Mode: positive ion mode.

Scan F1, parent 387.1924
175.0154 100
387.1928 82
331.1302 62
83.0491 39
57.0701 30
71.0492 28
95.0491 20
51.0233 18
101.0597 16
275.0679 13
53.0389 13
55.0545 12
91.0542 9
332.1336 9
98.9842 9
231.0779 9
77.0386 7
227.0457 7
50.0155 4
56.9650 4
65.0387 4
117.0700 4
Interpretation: Ion formula probably C21H27N2O5+. Estimated probability 0.75. It comes off at 652 s.
Fragment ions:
  51.0233 = C4H3+
  53.0389 = C4H5+
  55.0545 = C4H7+
  57.0701 = C4H9+
  65.0387 = C5H5+
  71.0492 = C4H7O+
  77.0386 = C6H5+
  83.0491 = C5H7O+
  91.0542 = C7H7+
  95.0491 = C6H7O+
  101.0597 = C5H9O2+
  227.0457 = C12H7N2O3+ (loss of C9H20O2)
  387.1928 = precursor

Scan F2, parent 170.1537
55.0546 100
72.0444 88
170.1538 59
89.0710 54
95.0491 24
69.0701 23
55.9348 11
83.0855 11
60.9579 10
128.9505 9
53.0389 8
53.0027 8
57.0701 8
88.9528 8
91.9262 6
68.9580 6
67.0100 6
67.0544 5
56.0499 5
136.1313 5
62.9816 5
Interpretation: C10H20NO+; most likely C10H19NO as [M+H]+. No structure assigned. Estimated probability 0.79. It comes off at 649 s.
Fragment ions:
  53.0027 = C3HO+ (loss of C7H19N)
  53.0389 = C4H5+ (loss of C6H15NO)
  55.0546 = C4H7+ (loss of C6H13NO)
  56.0499 = C3H6N+ (loss of C7H14O)
  57.0701 = C4H9+ (loss of C6H11NO)
  67.0544 = C5H7+ (loss of C5H13NO)
  69.0701 = C5H9+ (loss of C5H11NO)
  72.0444 = C3H6NO+ (loss of C7H14)
  83.0855 = C6H11+ (loss of C4H9NO)
  170.1538 = precursor

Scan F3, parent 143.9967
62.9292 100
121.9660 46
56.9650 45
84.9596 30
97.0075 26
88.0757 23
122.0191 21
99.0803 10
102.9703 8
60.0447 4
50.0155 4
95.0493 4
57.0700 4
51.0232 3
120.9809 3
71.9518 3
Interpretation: Reads as inorganic or metal-containing ion. Estimated probability 0.80. It comes off at 646 s.

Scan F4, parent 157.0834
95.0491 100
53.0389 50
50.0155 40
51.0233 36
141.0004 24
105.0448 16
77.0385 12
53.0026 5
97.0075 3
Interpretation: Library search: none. Ranked ion formulas (unconfirmed): C6H14NaO3+ (76% of fragment height). It comes off at 657 s.

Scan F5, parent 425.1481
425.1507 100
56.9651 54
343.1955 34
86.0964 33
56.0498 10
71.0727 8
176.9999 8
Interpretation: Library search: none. Formula: undetermined. By mass alone: 86.0964 C5H12N+, 56.0498 C3H6N+. It comes off at 654 s.

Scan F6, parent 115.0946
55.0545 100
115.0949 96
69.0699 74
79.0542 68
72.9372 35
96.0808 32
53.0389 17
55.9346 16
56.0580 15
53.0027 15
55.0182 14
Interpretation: Tentatively Caprolactam, OC1=NCCCCC1 (C6H11NO, [M+H]+). What was isolated is the M+1 isotope of that ion. Estimated probability 0.67. It comes off at 648 s.

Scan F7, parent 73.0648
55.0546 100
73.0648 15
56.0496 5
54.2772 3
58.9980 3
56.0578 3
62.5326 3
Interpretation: C4H9O+; most likely C4H8O as [M+H]+. No structure assigned. Class: Organooxygen compounds. Estimated probability 0.95. It comes off at 653 s.
Ranked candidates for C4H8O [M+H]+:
  Butanone, CCC(C)=O, p=24%
  2-methylpropanal, CC(C)C=O, p=9%
  3-Buten-1-ol, C=CCCO, p=7%
  Cyclobutanol, OC1CCC1, p=5%
  none of these, p=55%
Fragment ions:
  55.0546 = C4H7+ (loss of H2O)
  73.0648 = precursor

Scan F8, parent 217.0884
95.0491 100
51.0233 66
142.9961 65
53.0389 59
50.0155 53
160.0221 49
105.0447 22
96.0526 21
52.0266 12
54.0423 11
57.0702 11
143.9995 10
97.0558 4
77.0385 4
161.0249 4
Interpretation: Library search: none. Formula: undetermined. By mass alone: 95.0491 C6H7O+, 57.0702 C4H9+, 53.0389 C4H5+, 51.0233 C4H3+. It comes off at 645 s.

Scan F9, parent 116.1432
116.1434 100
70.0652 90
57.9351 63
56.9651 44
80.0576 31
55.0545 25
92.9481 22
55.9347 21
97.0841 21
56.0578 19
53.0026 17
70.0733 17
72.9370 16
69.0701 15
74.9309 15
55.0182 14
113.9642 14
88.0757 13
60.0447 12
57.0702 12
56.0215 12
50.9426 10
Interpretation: Ion formula probably C7H18N+. This scan alone may not settle the call. It comes off at 646 s.

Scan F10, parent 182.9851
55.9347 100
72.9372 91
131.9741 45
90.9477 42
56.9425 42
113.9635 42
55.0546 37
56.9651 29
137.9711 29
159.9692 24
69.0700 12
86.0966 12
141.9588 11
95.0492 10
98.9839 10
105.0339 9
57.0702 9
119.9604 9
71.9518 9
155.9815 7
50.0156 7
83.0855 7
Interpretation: Reads as inorganic or metal-containing ion. Estimated probability 0.80. It comes off at 658 s.

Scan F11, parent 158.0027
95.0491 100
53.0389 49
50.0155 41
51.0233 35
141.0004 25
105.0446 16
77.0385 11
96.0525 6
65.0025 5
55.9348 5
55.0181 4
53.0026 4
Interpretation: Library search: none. Formula: undetermined. It comes off at 646 s.

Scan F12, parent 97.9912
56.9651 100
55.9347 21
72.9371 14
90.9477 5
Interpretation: Reads as inorganic or metal-containing ion. Estimated probability 0.80. It comes off at 656 s.

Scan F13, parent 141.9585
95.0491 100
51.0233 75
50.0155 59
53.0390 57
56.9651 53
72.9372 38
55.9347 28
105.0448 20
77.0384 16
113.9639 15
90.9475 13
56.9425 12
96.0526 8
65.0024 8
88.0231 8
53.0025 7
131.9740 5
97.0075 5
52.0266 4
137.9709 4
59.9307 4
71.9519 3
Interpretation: Probably not a sample metabolite as such: iron adduct ion, FeC3H4NO2+. Estimated probability 0.97. It comes off at 656 s.

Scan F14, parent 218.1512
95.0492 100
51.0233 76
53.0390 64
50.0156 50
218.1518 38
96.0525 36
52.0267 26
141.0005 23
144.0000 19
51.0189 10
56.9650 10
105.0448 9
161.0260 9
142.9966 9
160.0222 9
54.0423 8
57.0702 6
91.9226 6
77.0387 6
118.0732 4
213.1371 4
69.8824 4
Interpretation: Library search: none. Formula: undetermined. By mass alone: 95.0492 C6H7O+, 57.0702 C4H9+, 53.0390 C4H5+, 51.0233 C4H3+. It comes off at 644 s.

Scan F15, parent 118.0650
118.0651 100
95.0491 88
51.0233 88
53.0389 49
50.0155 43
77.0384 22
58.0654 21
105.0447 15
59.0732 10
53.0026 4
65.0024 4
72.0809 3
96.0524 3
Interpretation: The ion is C8H8N+. Estimated probability 0.99. It comes off at 645 s.
Fragment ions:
  50.0155 = C4H2+•
  51.0233 = C4H3+ (loss of C4H5N)
  53.0389 = C4H5+ (loss of C4H3N)
  77.0384 = C6H5+ (loss of C2H3N)
  118.0651 = precursor

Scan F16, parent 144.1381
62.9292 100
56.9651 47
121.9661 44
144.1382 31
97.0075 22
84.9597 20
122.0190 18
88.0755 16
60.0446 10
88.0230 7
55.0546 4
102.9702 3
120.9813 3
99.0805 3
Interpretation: C8H18NO+; most likely C8H17NO as [M+H]+. No structure assigned. Some main peaks are unassigned, so the spectrum may be mixed. It comes off at 656 s.

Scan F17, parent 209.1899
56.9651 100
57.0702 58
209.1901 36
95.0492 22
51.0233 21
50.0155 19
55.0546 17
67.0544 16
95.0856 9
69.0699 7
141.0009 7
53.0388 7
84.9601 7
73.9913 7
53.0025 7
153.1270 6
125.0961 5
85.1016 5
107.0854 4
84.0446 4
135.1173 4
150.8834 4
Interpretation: C14H25O+; most likely C14H24O as [M+H]+. No structure assigned. Estimated probability 0.84. It comes off at 657 s.
Fragment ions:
  50.0155 = C4H2+•
  51.0233 = C4H3+ (loss of C10H22O)
  53.0025 = C3HO+ (loss of C11H24)
  53.0388 = C4H5+ (loss of C10H20O)
  55.0546 = C4H7+ (loss of C10H18O)
  57.0702 = C4H9+ (loss of C10H16O)
  67.0544 = C5H7+ (loss of C9H18O)
  69.0699 = C5H9+ (loss of C9H16O)
  85.1016 = C6H13+ (loss of C8H12O)
  95.0492 = C6H7O+ (loss of C8H18)
  95.0856 = C7H11+ (loss of C7H14O)
  107.0854 = C8H11+ (loss of C6H14O)
  125.0961 = C8H13O+ (loss of C6H12)
  135.1173 = C10H15+ (loss of C4H10O)
  153.1270 = C10H17O+ (loss of C4H8)
  209.1901 = precursor

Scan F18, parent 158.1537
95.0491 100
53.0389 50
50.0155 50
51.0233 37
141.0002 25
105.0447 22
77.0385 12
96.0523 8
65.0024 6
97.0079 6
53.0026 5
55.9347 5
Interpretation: Ion formula probably C9H20NO+. The call may need more than this one scan. It comes off at 651 s.

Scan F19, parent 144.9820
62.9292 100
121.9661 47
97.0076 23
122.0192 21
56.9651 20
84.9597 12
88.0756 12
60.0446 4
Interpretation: Reads as inorganic or metal-containing ion. This scan alone may not settle the call. Estimated probability 0.78. It comes off at 646 s.

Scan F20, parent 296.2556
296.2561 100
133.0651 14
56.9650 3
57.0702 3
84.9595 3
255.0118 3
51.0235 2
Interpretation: The ion is C16H35NNaO2+. This ion alone may not settle the call. It comes off at 644 s.

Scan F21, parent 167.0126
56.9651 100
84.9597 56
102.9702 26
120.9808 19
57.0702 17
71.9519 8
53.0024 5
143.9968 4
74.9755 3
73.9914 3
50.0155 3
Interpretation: Reads as inorganic or metal-containing ion. Estimated probability 0.80. It comes off at 653 s.

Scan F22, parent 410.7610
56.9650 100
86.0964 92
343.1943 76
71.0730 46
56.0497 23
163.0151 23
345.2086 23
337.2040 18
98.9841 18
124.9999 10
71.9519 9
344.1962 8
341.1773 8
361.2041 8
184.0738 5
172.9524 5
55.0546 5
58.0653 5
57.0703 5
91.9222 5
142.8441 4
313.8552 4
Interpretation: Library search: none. Formula: undetermined. By mass alone: 86.0964 C5H12N+, 56.0497 C3H6N+, 55.0546 C4H7+. It comes off at 654 s.

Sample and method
Species: Homo sapiens
Mass spectrometer: Q Exactive
Material: plasma
Clinical group: first episode psychosis
Study: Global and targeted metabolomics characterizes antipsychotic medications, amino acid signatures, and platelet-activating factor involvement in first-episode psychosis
